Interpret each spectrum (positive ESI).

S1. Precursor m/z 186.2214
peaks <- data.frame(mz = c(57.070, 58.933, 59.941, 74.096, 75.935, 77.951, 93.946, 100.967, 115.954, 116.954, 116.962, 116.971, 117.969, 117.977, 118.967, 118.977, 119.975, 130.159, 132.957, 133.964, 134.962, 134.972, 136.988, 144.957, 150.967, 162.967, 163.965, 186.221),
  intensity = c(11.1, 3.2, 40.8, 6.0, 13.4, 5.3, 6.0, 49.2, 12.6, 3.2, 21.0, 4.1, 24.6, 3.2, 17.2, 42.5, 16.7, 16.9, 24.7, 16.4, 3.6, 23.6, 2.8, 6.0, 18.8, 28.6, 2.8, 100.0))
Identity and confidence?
The ion is C12H28N+. Much of the strong signal is not assigned to this ion. Elutes at 5.5 min.

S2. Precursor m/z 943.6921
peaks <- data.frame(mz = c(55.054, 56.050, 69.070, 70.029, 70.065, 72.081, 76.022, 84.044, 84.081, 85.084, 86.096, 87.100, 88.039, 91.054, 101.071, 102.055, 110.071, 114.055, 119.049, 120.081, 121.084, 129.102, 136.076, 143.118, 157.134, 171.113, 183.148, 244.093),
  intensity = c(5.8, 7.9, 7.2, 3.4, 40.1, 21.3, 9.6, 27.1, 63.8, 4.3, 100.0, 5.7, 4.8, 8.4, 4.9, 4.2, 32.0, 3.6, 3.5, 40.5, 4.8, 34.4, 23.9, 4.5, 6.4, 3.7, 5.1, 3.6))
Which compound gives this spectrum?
Low-mass fragments fit 157.134 C8H17N2O+, 136.076 C8H10NO+, 129.102 C6H13N2O+, 120.081 C8H10N+, 110.071 C5H8N3+, 91.054 C7H7+, 86.096 C5H12N+, 84.081 C5H10N+, 84.044 C4H6NO+, 72.081 C4H10N+, 70.065 C4H8N+, 69.070 C5H9+, 56.050 C3H6N+, 55.054 C4H7+. Commonly read as 136.076 (tyrosine immonium), 120.081 (phenylalanine immonium), 110.071 (histidine immonium), though other structures fit. No confident formula. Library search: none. Elutes at 5.7 min.

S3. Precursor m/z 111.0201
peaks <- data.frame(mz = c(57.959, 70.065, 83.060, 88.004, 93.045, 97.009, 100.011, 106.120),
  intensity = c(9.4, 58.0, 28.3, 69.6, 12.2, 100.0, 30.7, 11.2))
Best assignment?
No confident formula. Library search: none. Elutes at 5.7 min.

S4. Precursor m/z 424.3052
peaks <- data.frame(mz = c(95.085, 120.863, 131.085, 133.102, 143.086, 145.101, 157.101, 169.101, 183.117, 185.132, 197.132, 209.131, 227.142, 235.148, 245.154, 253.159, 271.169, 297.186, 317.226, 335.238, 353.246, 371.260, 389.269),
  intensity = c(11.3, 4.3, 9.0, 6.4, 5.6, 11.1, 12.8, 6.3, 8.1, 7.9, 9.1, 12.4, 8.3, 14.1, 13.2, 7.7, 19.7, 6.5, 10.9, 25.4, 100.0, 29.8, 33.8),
  assignment = c("C7H11+", NA, "C10H11+", "C10H13+", "C11H11+", "C11H13+", "C12H13+", "C13H13+", "C14H15+", "C14H17+", "C15H17+", "C16H17+", "C16H19O+ (C8H23NO4 lost)", NA, NA, NA, NA, NA, NA, NA, "C24H33O2+ (H9NO3 lost)", NA, "C24H37O4+ (H2O + NH3 lost)"))
Identity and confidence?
[M+NH4]+ of C24H38O5; best candidate, uncertain: 7-Ketodeoxycholic acid, CC(CCC(=O)O)C1CCC2C3C(=O)CC4CC(O)CCC4(C)C3CC(O)C12C. Class: Steroids and steroid derivatives. Estimated probability 0.65. Elutes at 5.8 min.
Structure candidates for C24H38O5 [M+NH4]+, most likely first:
- 7-Ketodeoxycholic acid, CC(CCC(=O)O)C1CCC2C3C(=O)CC4CC(O)CCC4(C)C3CC(O)C12C: 0.65
- none of these: 0.35

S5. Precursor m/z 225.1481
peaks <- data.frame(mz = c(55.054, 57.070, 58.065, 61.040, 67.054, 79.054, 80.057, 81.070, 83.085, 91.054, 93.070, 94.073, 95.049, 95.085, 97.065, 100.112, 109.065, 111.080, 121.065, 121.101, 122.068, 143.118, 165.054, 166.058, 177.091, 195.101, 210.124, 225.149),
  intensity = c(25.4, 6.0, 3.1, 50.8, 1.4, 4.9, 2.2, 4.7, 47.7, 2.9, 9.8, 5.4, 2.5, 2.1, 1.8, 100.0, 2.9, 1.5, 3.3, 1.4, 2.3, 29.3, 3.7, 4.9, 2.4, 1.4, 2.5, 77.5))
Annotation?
Tentative composition C13H21O3+. This scan alone may not settle the call. Elutes at 6.1 min.

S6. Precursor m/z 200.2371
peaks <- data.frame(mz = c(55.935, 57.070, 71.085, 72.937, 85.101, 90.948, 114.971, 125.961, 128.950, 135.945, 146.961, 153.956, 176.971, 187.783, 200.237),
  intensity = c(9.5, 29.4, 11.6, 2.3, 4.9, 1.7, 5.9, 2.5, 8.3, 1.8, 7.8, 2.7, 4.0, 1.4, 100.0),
  assignment = c(NA, "C4H9+ (C9H21N lost)", "C5H11+ (C8H19N lost)", NA, "C6H13+ (C7H17N lost)", NA, NA, NA, NA, NA, NA, NA, NA, NA, "precursor"))
Which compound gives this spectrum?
The ion is C13H30N+. Class: Organonitrogen compounds. This scan alone may not settle the call. Estimated probability 0.96. Elutes at 6.1 min.

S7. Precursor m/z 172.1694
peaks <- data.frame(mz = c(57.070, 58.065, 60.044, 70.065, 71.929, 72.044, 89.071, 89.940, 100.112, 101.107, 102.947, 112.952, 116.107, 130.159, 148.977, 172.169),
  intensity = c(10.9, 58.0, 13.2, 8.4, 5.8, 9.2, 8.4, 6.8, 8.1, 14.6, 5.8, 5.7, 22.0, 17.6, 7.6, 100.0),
  assignment = c("C4H9+ (C6H13NO lost)", "C3H8N+ (C7H14O lost)", "C2H6NO+ (C8H16 lost)", "C4H8N+ (C6H14O lost)", NA, "C3H6NO+ (C7H16 lost)", NA, NA, "C6H14N+ (C4H8O lost)", NA, NA, NA, "C6H14NO+ (C4H8 lost)", "C8H20N+ (C2H2O lost)", NA, "precursor"))
Identity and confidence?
[M+H]+ of C10H21NO; best candidate, uncertain: N,N-Dibutylacetamide, CCCCN(CCCC)C(C)=O. Estimated probability 0.61. Elutes at 6.2 min.
Structure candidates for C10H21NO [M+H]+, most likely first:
- N,N-Dibutylacetamide, CCCCN(CCCC)C(C)=O: 0.61
- none of these: 0.39

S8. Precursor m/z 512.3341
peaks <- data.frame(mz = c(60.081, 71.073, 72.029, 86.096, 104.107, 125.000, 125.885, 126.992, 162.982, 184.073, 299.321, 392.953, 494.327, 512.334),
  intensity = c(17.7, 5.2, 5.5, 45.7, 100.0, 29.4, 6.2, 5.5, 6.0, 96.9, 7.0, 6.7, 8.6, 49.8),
  assignment = c("C3H10N+", NA, NA, "C5H12N+", "C5H14NO+", "C2H6O4P+", NA, NA, NA, "C5H15NO4P+", NA, NA, NA, "precursor"))
Best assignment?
Tentatively the lipid LPC 16:0;O (C24H50NO8P, [M+H]+). Estimated probability 0.97. Elutes at 6.4 min.

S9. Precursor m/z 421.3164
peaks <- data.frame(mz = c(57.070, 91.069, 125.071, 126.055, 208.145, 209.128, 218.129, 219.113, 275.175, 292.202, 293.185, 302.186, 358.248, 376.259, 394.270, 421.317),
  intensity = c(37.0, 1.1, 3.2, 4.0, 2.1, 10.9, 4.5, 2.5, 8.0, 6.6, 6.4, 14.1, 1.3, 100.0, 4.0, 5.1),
  assignment = c("C4H9+", NA, NA, "C6H8NO2+", NA, "C11H17N2O2+", "C12H16N3O+", NA, "C16H23N2O2+ (C7H18N2O lost)", "C16H26N3O2+ (C7H15NO lost)", "C16H25N2O3+ (C7H16N2 lost)", NA, NA, "C21H34N3O3+ (C2H7N lost)", NA, "precursor"))
Which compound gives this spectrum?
Tentative composition C23H41N4O3+. Estimated probability 0.67. Elutes at 6.5 min.

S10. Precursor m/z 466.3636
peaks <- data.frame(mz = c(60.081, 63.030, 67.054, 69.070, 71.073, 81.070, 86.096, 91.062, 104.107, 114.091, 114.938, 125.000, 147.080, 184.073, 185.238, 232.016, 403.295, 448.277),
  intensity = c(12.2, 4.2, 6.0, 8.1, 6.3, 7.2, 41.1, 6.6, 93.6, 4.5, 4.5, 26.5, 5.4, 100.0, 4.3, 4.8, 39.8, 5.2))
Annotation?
Low-mass fragments fit 104.107 C5H14NO+, 86.096 C5H12N+, 81.070 C6H9+, 69.070 C5H9+, 67.054 C5H7+, 60.081 C3H10N+. Commonly read as 104.107 (choline), though other structures fit. No confident formula. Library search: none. Elutes at 6.6 min.

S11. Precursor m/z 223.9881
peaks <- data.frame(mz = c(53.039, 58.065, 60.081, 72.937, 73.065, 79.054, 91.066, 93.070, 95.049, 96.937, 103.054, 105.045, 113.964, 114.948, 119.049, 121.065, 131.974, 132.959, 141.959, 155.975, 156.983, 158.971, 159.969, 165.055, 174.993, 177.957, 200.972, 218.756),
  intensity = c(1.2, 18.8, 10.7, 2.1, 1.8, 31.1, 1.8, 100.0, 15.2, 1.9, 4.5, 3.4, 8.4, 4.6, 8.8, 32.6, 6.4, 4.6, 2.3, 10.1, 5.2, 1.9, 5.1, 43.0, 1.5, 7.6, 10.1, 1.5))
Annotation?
Reads as inorganic or metal-containing ion. This scan alone may not settle the call. Estimated probability 0.78. Elutes at 6.6 min.

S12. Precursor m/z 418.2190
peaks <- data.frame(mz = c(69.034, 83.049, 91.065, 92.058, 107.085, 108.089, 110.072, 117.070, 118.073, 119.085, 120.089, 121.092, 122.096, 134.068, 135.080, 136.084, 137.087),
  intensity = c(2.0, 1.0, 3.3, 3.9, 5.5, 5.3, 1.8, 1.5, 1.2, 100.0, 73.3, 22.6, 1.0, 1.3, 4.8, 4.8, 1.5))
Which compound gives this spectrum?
Low-mass fragments fit 119.085 C9H11+, 107.085 C8H11+. Candidate ion formulas, none certain: C19H36N3O3S2+ 0.10. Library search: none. Elutes at 6.7 min.

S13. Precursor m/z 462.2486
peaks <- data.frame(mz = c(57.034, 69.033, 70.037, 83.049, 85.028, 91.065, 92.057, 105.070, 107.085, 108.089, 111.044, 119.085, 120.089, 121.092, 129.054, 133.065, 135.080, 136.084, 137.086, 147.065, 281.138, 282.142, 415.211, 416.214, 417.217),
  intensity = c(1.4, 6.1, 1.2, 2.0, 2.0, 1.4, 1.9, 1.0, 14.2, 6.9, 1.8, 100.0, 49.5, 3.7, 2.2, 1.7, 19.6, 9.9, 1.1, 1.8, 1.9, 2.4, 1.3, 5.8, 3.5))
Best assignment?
Low-mass fragments fit 135.080 C9H11O+, 119.085 C9H11+, 107.085 C8H11+, 69.033 C4H5O+. No confident formula. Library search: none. Elutes at 6.7 min.

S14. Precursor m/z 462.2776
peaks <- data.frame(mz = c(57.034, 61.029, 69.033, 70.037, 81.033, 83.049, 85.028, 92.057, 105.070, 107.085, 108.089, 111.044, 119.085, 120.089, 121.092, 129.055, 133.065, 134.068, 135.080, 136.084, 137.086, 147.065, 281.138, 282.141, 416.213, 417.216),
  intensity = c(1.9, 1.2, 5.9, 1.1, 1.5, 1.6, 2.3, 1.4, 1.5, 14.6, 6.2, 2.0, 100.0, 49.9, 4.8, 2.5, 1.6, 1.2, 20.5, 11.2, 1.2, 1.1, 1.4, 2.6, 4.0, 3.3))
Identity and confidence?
Low-mass fragments fit 135.080 C9H11O+, 119.085 C9H11+, 107.085 C8H11+, 69.033 C4H5O+. Candidate ion formulas, none certain: C25H40N3O3S+ 0.21. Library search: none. Elutes at 6.7 min.

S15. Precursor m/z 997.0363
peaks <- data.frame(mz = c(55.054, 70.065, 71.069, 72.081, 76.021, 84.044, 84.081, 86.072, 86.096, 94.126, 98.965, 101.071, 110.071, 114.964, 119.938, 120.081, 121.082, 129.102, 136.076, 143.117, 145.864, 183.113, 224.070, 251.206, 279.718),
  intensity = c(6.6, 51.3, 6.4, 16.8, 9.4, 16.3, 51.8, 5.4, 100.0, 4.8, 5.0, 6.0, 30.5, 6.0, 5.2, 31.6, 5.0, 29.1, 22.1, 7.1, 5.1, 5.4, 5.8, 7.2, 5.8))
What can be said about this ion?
Low-mass fragments fit 136.076 C8H10NO+, 129.102 C6H13N2O+, 120.081 C8H10N+, 110.071 C5H8N3+, 101.071 C4H9N2O+, 86.096 C5H12N+, 84.081 C5H10N+, 84.044 C4H6NO+, 72.081 C4H10N+, 70.065 C4H8N+, 55.054 C4H7+. Commonly read as 136.076 (tyrosine immonium), 120.081 (phenylalanine immonium), 110.071 (histidine immonium), though other structures fit. No confident formula. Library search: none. Elutes at 6.7 min.

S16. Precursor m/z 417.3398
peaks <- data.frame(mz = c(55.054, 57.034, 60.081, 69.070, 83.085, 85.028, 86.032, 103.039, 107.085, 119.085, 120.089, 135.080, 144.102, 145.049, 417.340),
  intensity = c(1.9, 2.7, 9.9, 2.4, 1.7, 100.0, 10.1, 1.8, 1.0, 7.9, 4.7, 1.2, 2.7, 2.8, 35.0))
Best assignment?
The ion is C23H46NO5+. Class: Fatty Acyls. What was isolated is the M+1 isotope of that ion. Estimated probability 0.96. Elutes at 6.7 min.

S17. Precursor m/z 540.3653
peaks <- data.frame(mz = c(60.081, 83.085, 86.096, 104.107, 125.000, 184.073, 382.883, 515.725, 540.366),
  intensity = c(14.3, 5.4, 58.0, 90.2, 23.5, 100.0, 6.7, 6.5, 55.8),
  assignment = c("C3H10N+", "C6H11+", "C5H12N+", "C5H14NO+", "C2H6O4P+", "C5H15NO4P+", NA, NA, "precursor"))
Best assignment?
Ion C26H55NO8P+, likely [M+H]+ of C26H54NO8P; structure open. Class: Glycerophospholipids. Estimated probability 0.95. Elutes at 6.7 min.

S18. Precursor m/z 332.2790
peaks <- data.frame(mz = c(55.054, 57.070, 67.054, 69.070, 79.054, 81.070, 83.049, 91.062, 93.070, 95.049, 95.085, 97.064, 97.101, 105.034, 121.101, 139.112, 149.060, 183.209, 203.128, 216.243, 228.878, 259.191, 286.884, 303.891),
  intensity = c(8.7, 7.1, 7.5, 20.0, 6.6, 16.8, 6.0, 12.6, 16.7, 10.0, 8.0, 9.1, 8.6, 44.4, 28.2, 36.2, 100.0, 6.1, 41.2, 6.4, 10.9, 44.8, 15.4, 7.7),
  assignment = c("C4H7+", "C4H9+", "C5H7+", "C5H9+", "C6H7+", "C6H9+", "C5H7O+", NA, "C7H9+", "C6H7O+", "C7H11+", "C6H9O+", "C7H13+", "C7H5O+", "C9H13+", "C9H15O+ (C9H23NO3 lost)", NA, NA, "C10H19O4+ (C8H19N lost)", NA, NA, "C14H27O4+ (C4H11N lost)", NA, NA))
Annotation?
The ion is C18H38NO4+. Class: Fatty Acyls. Estimated probability 0.99. Elutes at 6.8 min.

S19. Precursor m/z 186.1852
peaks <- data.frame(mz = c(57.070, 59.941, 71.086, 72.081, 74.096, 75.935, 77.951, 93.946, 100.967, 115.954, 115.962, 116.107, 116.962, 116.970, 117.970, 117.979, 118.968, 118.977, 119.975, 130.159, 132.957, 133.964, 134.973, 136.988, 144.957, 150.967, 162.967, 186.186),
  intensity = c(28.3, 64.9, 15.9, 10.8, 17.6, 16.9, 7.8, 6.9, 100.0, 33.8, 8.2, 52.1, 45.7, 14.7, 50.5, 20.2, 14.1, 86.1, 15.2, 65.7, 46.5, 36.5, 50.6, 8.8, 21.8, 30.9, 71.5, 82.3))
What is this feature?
Ion C11H24NO+, likely [M+H]+ of C11H23NO; structure open. Elutes at 6.8 min.

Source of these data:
Species: Mus musculus
Instrument: Q Exactive
Preparation in this study: Tissue and feces homogenized in PBS, extracted with cold 70% methanol, diluted 1:1 with internal standard; C18 UPLC (12 min gradient), Q Exactive positive mode data-dependent MS/MS.
Run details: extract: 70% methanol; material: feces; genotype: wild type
Dataset: BAAT knockout mouse metabolome
